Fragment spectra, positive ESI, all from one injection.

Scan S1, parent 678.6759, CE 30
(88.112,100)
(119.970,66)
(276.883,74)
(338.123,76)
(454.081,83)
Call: Best ion formula, uncertain: C44H88NO3+. Much of the strong signal is not assigned to this ion. Retention time: 19.7 min.

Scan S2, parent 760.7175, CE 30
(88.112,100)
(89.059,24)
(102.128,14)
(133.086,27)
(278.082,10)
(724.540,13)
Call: Low-mass fragments fit 102.128 C6H16N+, 89.059 C4H9O2+, 88.112 C5H14N+. No confident formula. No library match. Retention time: 19.6 min.

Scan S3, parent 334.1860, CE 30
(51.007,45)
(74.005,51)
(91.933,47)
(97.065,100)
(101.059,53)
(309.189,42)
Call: Composition C15H28NO7+; not identified further. This scan alone may not settle the call. Retention time: 19.7 min.
Peak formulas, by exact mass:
101.059 C5H9O2+
97.065 C6H9O+
51.007 H3O3+

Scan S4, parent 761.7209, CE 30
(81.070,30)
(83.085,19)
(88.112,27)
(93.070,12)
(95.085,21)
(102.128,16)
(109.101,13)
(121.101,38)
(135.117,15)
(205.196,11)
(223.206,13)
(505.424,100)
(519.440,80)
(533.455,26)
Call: Low-mass fragments fit 121.101 C9H13+, 109.101 C8H13+, 102.128 C6H16N+, 95.085 C7H11+, 93.070 C7H9+, 88.112 C5H14N+, 83.085 C6H11+, 81.070 C6H9+. No confident formula. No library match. Retention time: 19.7 min.

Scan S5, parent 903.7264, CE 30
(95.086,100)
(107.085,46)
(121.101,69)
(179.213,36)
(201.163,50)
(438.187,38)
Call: Best ion formula, uncertain: C58H96NO6+. Retention time: 19.7 min.

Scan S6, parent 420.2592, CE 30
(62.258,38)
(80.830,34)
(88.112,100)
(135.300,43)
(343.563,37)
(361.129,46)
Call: Best ion formula, uncertain: C20H38NO8+. This scan alone may not settle the call. Much of the strong signal is not assigned to this ion. Retention time: 19.7 min.

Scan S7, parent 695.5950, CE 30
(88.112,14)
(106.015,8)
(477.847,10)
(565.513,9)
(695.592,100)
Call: Best ion formula, uncertain: C44H80NaO4+. Another ion of the same compound would help confirm this. Retention time: 19.7 min.

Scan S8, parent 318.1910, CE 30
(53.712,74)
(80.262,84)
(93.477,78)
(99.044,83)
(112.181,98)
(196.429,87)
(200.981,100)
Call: Composition C15H28NO6+; not identified further. This scan alone may not settle the call. Much of the strong signal is not assigned to this ion. Retention time: 19.7 min.

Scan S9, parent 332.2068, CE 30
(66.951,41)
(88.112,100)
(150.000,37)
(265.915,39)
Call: Best ion formula, uncertain: C16H30NO6+. This scan alone may not settle the call. Much of the strong signal is not assigned to this ion. Retention time: 19.7 min.

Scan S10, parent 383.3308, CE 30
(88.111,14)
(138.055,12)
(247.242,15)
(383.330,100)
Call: Best ion formula, uncertain: C27H43O+. This scan alone may not settle the call. Retention time: 19.7 min.

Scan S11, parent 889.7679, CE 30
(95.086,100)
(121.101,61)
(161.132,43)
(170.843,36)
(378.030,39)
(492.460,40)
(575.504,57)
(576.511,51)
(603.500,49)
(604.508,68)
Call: Best ion formula, uncertain: C55H102NO7+. The spectrum may be mixed. Retention time: 19.7 min.

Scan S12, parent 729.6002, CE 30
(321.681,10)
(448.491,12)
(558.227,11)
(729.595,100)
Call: Composition C44H82NaO6+; not identified further. Another ion of the same compound would help confirm this. Retention time: 19.7 min.

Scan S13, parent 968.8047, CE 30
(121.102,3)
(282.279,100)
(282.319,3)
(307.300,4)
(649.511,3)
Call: Best ion formula, uncertain: C57H111NO8P+. Retention time: 19.7 min.
Peak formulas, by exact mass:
307.300 C21H39O+
282.279 C18H36NO+
Structure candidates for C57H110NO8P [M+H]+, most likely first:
CCCCCCCCC=CCCCCCCCC(=O)OC(COC=CCCCCCCCCCCCCCCCC)COP(=O)(O)OCCNC(=O)CCCCCCCCCCCCCCC, p=0.25
CCCCCC=CCC=CCCCCCCCCCC(=O)OC(COCCCCCCCCCCCCCCCC)COP(=O)(O)OCCNC(=O)CCCCCCCCCCCCCCC, p=0.04
CCCCC=CCCCCCCCC(=O)OC(COCCCCCCCCCCCCC=CCCCCCCCC)COP(=O)(O)OCCNC(=O)CCCCCCCCCCCCCCC, p=0.03
something else, p=0.68

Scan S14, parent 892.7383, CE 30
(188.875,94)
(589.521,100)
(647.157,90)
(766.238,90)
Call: Best ion formula, uncertain: C57H98NO6+. This scan alone may not settle the call. Much of the strong signal is not assigned to this ion. Retention time: 19.7 min.

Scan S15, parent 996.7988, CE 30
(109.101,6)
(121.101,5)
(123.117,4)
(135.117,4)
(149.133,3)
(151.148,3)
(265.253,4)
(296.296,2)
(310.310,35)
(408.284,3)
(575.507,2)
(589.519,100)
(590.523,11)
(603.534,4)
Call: Tentatively CCCCCC=CCC=CCCCCCCCC(=O)OC(COC(=O)CCCCCCCCCCCCCCCC)COP(=O)(O)OCCNC(=O)CCCCCCCCCCCCCCCCC or a related isomer (C58H110NO9P, [M+H]+). Likely class: Glycerophospholipids. Retention time: 19.7 min.
Peak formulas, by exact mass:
603.534 C39H71O4+
589.519 C38H69O4+
310.310 C20H40NO+
135.117 C10H15+
121.101 C9H13+
109.101 C8H13+
Structure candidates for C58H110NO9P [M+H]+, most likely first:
CCCCCC=CCC=CCCCCCCCC(=O)OC(COC(=O)CCCCCCCCCCCCCCCC)COP(=O)(O)OCCNC(=O)CCCCCCCCCCCCCCCCC, p=0.19
CCCCCC=CCC=CCCCCCCCC(=O)OCC(COP(=O)(O)OCCNC(=O)CCCCCCCCCCCCCCCCC)OC(=O)CCCCCCCCCCCCCCCC, p=0.13
something else, p=0.68

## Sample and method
Source: Caenorhabditis elegans
Acquired on: Thermo Orbitrap ID-X Tribrid
Study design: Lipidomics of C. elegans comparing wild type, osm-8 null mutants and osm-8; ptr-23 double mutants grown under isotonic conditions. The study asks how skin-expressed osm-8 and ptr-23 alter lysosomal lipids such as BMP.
Material: whole worms (day 1 adults)
Method: positive mode lipidomics, C18
Medium: NGM plates with OP50, 51 mM NaCl
Time: day 1 adult
Genotype: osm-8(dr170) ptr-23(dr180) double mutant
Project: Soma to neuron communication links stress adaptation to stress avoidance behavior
